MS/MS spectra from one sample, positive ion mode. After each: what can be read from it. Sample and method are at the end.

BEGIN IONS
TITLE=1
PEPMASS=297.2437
79.0553 7 C6H7+
81.0708 29 C6H9+
82.9456 9
83.0864 11 C6H11+
85.1019 9 C6H13+
90.9772 9
93.0709 8 C7H9+
95.0864 37 C7H11+
97.1020 7 C7H13+
99.0811 7 C6H11O+
107.0861 10 C8H11+
109.1019 21 C8H13+
119.0858 8 C9H11+
121.1022 23 C9H13+
123.0806 7 C8H11O+
123.1174 14 C9H15+
127.1122 7 C8H15O+
133.1015 9 C10H13+
135.1179 17 C10H15+
141.1280 12 C9H17O+
147.1165 7
149.1331 9 C11H17+
155.1436 12 C10H19O+
159.1170 7
169.1237 6 C10H17O2+
169.1596 9 C11H21O+
183.1384 11
233.2269 13
243.2122 20 C18H27+ loss of 3 H2O
251.2374 13
256.2649 18
261.1906 6
261.2221 34
279.1963 8
279.2322 100
297.2468 18 C18H33O3+ (precursor)
END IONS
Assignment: The ion is C18H33O3+. RT = 836 s CE 25.

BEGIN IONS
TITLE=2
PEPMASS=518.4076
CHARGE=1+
85.1023 6 C6H13+
86.1036 6
110.9305 6
125.0966 11 C8H13O+
189.1134 23 C9H17O4+
227.1283 67
245.1394 51 C12H21O5+
288.1042 7
313.2749 65
335.9135 8
341.2690 14
483.3701 100 C28H51O6+ loss of H2O + NH3
END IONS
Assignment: Tentative composition C28H56NO7+. RT = 835 s CE 25.

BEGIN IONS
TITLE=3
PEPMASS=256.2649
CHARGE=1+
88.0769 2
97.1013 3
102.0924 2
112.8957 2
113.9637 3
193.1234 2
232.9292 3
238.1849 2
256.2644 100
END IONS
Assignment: Tentative composition C16H34NO+. RT = 842 s CE 25.

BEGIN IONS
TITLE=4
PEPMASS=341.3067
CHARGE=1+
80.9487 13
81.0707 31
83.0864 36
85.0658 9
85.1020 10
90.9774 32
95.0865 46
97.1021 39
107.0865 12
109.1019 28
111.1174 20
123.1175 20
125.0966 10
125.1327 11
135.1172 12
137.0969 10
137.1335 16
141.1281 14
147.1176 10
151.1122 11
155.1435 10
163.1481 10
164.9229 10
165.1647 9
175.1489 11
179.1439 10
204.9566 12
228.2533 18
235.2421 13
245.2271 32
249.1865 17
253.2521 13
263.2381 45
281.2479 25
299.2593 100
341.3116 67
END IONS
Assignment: Formula candidates: C21H41O3+ (62% of fragment height). Assuming C21H41O3+: fragments: 299.2593 C18H35O3+, 263.2381 C18H31O+, 179.1439 C12H19O+, 175.1489 C13H19+, 165.1647 C12H21+, 155.1435 C10H19O+, 151.1122 C10H15O+, 147.1176 C11H15+, 141.1281 C9H17O+, 137.1335 C10H17+, 137.0969 C9H13O+, 135.1172 C10H15+, 125.1327 C9H17+, 125.0966 C8H13O+, 123.1175 C9H15+, 111.1174 C8H15+, 109.1019 C8H13+, 107.0865 C8H11+, 97.1021 C7H13+, 95.0865 C7H11+, 85.1020 C6H13+, 85.0658 C5H9O+, 83.0864 C6H11+, 81.0707 C6H9+. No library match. RT = 840 s CE 25.

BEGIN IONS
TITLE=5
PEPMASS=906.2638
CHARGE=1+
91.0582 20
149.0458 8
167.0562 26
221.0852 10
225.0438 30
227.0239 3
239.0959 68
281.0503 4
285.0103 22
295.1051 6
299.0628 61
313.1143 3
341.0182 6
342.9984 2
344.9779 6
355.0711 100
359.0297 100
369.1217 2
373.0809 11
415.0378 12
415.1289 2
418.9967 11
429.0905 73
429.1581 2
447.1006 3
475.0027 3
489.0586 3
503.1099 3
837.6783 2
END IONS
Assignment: Reads as siloxane background ion. RT = 832 s CE 25.

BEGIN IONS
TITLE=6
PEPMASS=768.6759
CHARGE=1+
81.0709 6 C6H9+
85.1020 5 C6H13+
95.0865 9 C7H11+
97.1021 4
109.1023 24 C8H13+
110.9359 3
123.1171 4 C9H15+
137.1327 3
155.1072 4 C9H15O2+
173.1185 16 C9H17O3+
239.2394 4 C16H31O+
267.2693 5 C18H35O+
467.3749 100 C28H51O5+
495.4064 100 C30H55O5+
579.5369 68
627.5389 6
END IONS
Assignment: Tentative composition C46H90NO7+. RT = 844 s CE 25.

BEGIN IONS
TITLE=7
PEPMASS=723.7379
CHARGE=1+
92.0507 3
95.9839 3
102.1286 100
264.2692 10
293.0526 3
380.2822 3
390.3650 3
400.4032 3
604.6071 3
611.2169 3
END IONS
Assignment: Small ions: 102.1286 C6H16N+. Formula candidates: C46H95N2O3+ (50% of fragment height). The first would be C46H94N2O3 as [M+H]+. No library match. RT = 834 s CE 25.

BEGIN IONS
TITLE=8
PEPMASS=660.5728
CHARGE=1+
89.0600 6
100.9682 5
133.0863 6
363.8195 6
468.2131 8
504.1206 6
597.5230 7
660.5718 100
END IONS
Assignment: The ion is C40H79KNO3+. This ion alone may not settle the call. RT = 832 s CE 25.

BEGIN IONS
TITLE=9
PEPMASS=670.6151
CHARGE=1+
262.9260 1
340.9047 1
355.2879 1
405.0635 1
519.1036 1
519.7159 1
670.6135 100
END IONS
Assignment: The ion is C42H81NNaO3+. This ion alone may not settle the call. RT = 839 s CE 25.

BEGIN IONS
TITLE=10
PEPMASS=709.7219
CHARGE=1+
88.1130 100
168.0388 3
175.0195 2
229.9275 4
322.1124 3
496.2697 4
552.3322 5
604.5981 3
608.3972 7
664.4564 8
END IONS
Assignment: Small ions: 88.1130 C5H14N+. Formula candidates: C45H93N2O3+ (46% of fragment height). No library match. RT = 834 s CE 25.

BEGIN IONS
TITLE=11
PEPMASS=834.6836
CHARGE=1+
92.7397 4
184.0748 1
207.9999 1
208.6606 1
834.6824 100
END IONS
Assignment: The ion is C48H93NNaO8+. This ion alone may not settle the call. RT = 833 s CE 25.

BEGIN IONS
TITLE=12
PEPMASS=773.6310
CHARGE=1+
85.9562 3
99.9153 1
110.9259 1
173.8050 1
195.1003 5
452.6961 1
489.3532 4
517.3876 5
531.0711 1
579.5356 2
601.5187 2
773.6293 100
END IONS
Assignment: The ion is C46H86NaO7+. This ion alone may not settle the call. RT = 842 s CE 25.

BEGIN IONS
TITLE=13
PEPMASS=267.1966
81.0707 22 C6H9+
83.0865 9 C6H11+
85.0656 8 C5H9O+
93.0710 11 C7H9+
95.0864 30 C7H11+
97.0656 8 C6H9O+
99.0812 7 C6H11O+
107.0864 10 C8H11+
109.0657 10 C7H9O+
109.1022 18 C8H13+
111.0813 7 C7H11O+
113.0969 9 C7H13O+
119.0866 10 C9H11+
121.1022 12 C9H13+
123.0816 14 C8H11O+
123.1179 7 C9H15+
125.0971 9 C8H13O+
133.1024 12 C10H13+
137.0969 11 C9H13O+
147.1178 10 C11H15+
149.1327 7 C11H17+
151.0763 7 C9H11O2+
151.1122 13 C10H15O+
165.1281 10 C11H17O+
169.0863 8 C9H13O3+ loss of C7H14
189.1643 7
203.1806 11 C15H23+ loss of CH2O2 + H2O
207.1385 7
213.1644 6
221.1555 7 C14H21O2+ loss of C2H6O
221.1909 17 C15H25O+ loss of CH2O2
231.1752 13 C16H23O+ loss of 2 H2O
239.2027 26 C15H27O2+ loss of CO
249.1546 7
249.1859 84
267.1961 100 C16H27O3+ (precursor)
END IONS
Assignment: The ion is C16H27O3+. RT = 835 s CE 25.

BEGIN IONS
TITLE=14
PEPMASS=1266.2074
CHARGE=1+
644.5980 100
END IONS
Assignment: The ion is C80H158N2NaO6+. This ion alone may not settle the call. Some main peaks are unassigned, so the spectrum may be mixed. RT = 834 s CE 25.

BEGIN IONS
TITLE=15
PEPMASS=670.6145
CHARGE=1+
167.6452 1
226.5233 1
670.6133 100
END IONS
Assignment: The ion is C42H81NNaO3+. This ion alone may not settle the call. RT = 832 s CE 25.

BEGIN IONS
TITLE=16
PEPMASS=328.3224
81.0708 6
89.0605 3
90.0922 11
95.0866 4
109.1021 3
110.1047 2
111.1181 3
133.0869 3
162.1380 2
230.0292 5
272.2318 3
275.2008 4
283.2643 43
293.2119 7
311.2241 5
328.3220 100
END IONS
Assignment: The ion is C20H42NO2+. RT = 844 s CE 25.

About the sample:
Source: Mus musculus
Acquired on: Thermo Q Exactive Plus Orbitrap
Run details: genotype: wild type; method: positive mode, reversed phase C18; treatment: high-fat diet; material: liver; time: 16 weeks; chromatography: Reversed phase; ACQUITY UPLC CSH C18 (100 x 2.1mm,1.7um)
Project: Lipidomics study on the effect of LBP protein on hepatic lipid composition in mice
